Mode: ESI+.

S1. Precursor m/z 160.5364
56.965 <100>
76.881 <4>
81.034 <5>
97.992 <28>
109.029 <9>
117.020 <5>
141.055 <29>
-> No confident match or formula. Retention time: 2.2 min.

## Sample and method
Species: Camellia sinensis
Mass spectrometer: Thermo Q-Exactive Focus
Preparation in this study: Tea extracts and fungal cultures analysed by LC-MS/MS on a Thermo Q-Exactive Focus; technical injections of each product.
Material: dark tea leaves
Project: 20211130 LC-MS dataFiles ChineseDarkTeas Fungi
